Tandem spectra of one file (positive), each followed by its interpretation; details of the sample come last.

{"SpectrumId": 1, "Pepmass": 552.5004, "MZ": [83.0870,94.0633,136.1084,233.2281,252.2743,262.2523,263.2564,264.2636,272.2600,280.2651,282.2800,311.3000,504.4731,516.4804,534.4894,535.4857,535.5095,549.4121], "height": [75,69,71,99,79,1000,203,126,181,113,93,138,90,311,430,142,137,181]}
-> Losses from the precursor: H2O to 534.4894. No confident formula. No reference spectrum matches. RT 8.0 min.

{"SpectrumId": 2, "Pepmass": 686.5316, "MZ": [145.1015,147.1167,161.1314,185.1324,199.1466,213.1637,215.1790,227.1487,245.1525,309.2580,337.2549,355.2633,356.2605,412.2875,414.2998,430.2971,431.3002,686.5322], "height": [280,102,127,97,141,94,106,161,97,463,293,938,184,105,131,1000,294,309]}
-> Ion C42H72NO6+, likely [M+H]+ of C42H71NO6; structure open. RT 8.0 min.

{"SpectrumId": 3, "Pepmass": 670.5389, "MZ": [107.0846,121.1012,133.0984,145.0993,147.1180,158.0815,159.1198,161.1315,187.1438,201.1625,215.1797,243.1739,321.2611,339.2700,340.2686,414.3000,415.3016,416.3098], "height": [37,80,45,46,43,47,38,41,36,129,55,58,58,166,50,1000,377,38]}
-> [M+H-H2O]+ of C42H73NO6; a weak lead is CCCCCCCCCCCCCCCC(=O)OC1CCC2(C)C(CCC3C2CC(O)C2(C)C(C(C)CCC(=O)NCC(=O)O)CCC32)C1 or something close to it. Estimated probability 0.54. RT 8.2 min.
Candidates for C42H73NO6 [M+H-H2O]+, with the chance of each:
CCCCCCCCCCCCCCCC(=O)OC1CCC2(C)C(CCC3C2CC(O)C2(C)C(C(C)CCC(=O)NCC(=O)O)CCC32)C1 (0.54)
none of these (0.46)

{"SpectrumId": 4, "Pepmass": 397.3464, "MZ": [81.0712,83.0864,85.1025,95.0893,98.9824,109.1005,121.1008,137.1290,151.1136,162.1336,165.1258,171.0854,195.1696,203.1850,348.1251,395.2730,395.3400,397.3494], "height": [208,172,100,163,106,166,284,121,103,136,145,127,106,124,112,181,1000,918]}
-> Small ions: 121.1008 C9H13+, 109.1005 C8H13+. No confident formula. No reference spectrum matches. RT 7.9 min.

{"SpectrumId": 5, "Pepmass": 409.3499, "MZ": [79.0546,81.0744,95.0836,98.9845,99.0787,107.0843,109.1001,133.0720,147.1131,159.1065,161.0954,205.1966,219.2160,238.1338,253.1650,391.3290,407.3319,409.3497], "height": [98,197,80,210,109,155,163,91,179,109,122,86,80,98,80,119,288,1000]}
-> Small ions: 79.0546 C6H7+. No confident formula. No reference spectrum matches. RT 7.9 min.

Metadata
Source: Homo sapiens
Mass spectrometer: maXis
Study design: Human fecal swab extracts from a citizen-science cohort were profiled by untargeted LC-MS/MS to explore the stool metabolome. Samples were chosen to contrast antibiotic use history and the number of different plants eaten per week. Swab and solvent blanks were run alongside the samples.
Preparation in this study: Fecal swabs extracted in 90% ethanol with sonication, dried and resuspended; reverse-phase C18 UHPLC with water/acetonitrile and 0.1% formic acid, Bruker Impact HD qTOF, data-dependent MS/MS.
Sample metadata: material: feces (swab extract); extract: 90% ethanol
Study: AMG 500 09202016
Repository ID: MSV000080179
